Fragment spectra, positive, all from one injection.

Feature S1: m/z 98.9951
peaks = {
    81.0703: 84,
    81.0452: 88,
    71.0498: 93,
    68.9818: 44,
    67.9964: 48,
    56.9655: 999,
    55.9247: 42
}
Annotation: Reads as inorganic or metal-containing ion. This scan alone may not settle the call. RT 4.3 min.

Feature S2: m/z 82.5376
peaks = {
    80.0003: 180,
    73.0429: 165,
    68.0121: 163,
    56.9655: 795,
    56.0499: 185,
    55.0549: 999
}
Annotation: No formula scored well. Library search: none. RT 4.2 min.

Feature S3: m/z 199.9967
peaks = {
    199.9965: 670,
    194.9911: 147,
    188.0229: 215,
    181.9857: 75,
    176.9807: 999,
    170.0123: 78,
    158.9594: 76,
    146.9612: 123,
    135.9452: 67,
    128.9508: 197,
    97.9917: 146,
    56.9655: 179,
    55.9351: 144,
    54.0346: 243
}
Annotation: Reads as inorganic or metal-containing ion. This scan alone may not settle the call. RT 4.2 min.

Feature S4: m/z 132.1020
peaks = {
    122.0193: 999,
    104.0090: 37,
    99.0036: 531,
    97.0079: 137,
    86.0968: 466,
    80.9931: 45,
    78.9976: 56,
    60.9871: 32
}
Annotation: The ion is C6H14NO2+. Much of the strong signal is not assigned to this ion. RT 4.2 min.

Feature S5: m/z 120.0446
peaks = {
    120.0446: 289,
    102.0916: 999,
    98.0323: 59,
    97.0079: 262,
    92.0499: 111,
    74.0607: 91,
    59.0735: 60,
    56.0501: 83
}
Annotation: Best ion formula, uncertain: C7H6NO+. This spectrum alone may not be enough to confirm it. RT 4.2 min.

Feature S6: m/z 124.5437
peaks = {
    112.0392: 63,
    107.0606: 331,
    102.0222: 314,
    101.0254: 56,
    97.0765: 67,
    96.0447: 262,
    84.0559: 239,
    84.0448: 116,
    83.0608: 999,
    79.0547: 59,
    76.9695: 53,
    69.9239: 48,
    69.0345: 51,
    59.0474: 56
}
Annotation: No formula scored well. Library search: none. RT 4.2 min.

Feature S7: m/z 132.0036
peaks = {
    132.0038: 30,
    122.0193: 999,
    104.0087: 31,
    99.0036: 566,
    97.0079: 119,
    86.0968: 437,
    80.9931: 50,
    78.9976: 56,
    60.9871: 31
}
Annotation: Reads as magnesium adduct ion (MgC4H5O2Na+). RT 4.2 min.

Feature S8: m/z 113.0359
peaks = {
    113.0347: (999, "C4H5N2O2+ precursor"),
    96.0084: (259, "C4H2NO2+ (loss of NH3)"),
    95.0243: (33, "C4H3N2O+ (loss of H2O)"),
    79.0095: 12,
    70.9516: 23,
    70.0293: (400, "C3H4NO+ (loss of HNCO)"),
    69.0341: 234,
    68.0500: 30,
    67.0547: 26
}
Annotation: Tentatively Uracil, O=c1cc[nH]c(=O)[nH]1 (C4H4N2O2, [M+H]+). RT 4.2 min.
Structure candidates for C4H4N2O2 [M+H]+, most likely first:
- Uracil, O=c1cc[nH]c(=O)[nH]1, p=52%
- none of these, p=48%

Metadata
MS platform: Q Exactive Plus
Study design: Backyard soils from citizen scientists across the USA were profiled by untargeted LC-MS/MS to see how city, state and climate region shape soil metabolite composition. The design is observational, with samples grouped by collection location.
Sample: state: OK; method: C18 reverse phase, positive mode, Q Exactive Plus; material: backyard soil; extract: methanol/dichloromethane/ethyl acetate/acetonitrile 1:1:1:1; setting: city: Harrah
Title: Universtiy of Oklahoma USA soils 2019
Repository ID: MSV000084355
